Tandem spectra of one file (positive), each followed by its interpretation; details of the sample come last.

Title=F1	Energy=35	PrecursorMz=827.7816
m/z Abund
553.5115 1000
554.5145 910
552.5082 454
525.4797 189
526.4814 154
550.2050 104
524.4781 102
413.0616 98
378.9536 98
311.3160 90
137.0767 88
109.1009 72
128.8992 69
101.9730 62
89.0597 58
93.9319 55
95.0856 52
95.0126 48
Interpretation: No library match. Formula: undetermined. By mass alone: 109.1009 C8H13+, 95.0856 C7H11+, 89.0597 C4H9O2+. RT 12.9 min.

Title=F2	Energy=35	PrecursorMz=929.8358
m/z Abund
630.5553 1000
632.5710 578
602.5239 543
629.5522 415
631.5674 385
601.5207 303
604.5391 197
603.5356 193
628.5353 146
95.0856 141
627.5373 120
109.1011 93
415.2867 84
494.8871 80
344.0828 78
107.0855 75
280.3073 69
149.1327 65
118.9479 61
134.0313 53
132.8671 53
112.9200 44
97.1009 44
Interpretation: The ion is C59H110NO6+. What was isolated is the M+1 isotope of that ion. RT 13.0 min.

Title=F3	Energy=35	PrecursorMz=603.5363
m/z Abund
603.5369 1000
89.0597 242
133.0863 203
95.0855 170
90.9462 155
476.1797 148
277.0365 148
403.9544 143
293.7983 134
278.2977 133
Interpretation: Tentative composition C39H71O4+. RT 12.9 min.

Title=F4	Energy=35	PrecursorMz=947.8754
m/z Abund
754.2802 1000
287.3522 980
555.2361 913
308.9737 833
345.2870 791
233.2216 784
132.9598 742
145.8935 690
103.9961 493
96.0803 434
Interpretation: Tentative composition C59H115N2O6+. Another ion of the same compound would help confirm this. Some main peaks are unassigned, so the spectrum may be mixed. RT 12.9 min.

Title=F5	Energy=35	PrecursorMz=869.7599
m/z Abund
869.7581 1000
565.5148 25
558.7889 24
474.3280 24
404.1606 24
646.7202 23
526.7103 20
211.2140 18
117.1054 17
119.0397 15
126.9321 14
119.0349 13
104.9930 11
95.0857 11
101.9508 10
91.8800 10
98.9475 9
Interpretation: Tentative composition C56H101O6+. This scan alone may not settle the call. RT 13.0 min.

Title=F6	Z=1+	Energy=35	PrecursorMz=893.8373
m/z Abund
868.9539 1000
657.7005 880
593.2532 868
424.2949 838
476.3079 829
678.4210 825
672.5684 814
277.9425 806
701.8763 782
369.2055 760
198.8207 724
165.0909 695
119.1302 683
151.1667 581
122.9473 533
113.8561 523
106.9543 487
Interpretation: The ion is C56H110NO6+. What was isolated is the M+1 isotope of that ion. RT 13.0 min.

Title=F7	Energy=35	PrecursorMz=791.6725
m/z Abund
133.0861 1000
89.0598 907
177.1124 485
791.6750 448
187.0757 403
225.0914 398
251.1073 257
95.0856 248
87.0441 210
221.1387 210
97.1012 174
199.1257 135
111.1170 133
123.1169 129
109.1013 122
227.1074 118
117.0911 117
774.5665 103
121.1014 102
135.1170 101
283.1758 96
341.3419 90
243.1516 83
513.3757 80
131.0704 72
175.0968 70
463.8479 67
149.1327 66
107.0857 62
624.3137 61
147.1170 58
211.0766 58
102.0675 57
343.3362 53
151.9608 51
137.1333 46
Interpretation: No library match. Formula: undetermined. By mass alone: 123.1169 C9H15+, 117.0911 C6H13O2+, 111.1170 C8H15+, 109.1013 C8H13+, 97.1012 C7H13+, 95.0856 C7H11+, 89.0598 C4H9O2+, 87.0441 C4H7O2+. Often a marker: 89.0598 (polyethylene glycol unit); isomers are possible. The spectrum may be mixed. RT 13.0 min.

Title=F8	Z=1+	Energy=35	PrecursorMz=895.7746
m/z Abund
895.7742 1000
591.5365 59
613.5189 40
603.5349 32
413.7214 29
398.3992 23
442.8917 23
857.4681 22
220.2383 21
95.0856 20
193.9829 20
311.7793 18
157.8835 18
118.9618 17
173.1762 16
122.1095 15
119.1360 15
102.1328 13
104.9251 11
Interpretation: The ion is C56H104NaO6+. This scan alone may not settle the call. RT 13.0 min.

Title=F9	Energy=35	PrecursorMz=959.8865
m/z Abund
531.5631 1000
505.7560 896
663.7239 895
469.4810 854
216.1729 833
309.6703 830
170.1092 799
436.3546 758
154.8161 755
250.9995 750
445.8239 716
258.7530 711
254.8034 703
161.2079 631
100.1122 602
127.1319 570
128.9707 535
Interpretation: Tentative composition C61H116NO6+. What was isolated is the M+1 isotope of that ion. RT 12.9 min.

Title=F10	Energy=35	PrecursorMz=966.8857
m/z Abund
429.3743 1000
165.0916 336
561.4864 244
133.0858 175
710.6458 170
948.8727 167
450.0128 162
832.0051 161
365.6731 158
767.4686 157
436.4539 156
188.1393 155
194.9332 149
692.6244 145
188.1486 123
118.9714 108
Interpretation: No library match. Formula: undetermined. Losses from the precursor: H2O to 948.8727. By mass alone: 165.0916 C10H13O2+. RT 13.1 min.

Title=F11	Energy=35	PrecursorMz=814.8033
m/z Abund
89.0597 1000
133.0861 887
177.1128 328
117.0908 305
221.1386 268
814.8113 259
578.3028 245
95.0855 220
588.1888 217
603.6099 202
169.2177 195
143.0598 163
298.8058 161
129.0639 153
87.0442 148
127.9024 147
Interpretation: Tentatively the lipid Cer 52:0;O2 (C52H105NO3, [M+Na]+). Another ion of the same compound would help confirm this. The spectrum may be mixed. RT 13.0 min.

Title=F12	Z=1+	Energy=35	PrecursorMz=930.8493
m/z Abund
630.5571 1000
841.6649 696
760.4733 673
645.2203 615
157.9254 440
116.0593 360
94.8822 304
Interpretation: Tentative composition C59H112NO6+. Some main peaks are unassigned, so the spectrum may be mixed. RT 12.9 min.

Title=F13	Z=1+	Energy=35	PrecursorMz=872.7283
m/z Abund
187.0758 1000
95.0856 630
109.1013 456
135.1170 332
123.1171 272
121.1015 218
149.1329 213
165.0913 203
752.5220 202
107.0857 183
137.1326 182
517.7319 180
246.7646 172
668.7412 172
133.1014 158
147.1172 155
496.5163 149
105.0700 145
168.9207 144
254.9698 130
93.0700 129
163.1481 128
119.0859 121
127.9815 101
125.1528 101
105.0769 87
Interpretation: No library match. Formula: undetermined. By mass alone: 165.0913 C10H13O2+, 149.1329 C11H17+, 135.1170 C10H15+, 123.1171 C9H15+, 121.1015 C9H13+, 109.1013 C8H13+, 107.0857 C8H11+, 95.0856 C7H11+. RT 13.0 min.

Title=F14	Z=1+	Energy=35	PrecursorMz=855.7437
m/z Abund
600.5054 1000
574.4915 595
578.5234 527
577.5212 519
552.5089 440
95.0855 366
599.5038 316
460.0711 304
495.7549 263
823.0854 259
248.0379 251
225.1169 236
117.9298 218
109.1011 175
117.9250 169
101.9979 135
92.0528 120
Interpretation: Tentative composition C55H99O6+. This scan alone may not settle the call. RT 12.9 min.

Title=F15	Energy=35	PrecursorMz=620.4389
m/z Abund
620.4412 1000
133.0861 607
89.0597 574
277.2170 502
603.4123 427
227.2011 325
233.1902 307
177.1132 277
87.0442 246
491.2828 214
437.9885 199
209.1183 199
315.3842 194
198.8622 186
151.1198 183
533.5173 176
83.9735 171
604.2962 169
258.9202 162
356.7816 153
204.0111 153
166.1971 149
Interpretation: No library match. Formula: undetermined. Losses from the precursor: NH3 to 603.4123. By mass alone: 89.0597 C4H9O2+, 87.0442 C4H7O2+. Often a marker: 89.0597 (polyethylene glycol unit); isomers are possible. RT 13.0 min.

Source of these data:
Sample origin: Homo sapiens
Acquired on: Obitrap ID-X Tribrid
Study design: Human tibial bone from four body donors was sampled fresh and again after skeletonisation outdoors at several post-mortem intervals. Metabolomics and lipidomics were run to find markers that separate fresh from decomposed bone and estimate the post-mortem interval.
Sample: material: tibial bone; decomposition stage: Skeletonised; time: 219 days post-mortem; clinical group: deceased body donor; method: reversed-phase C18, positive ESI, lipidomics
Study: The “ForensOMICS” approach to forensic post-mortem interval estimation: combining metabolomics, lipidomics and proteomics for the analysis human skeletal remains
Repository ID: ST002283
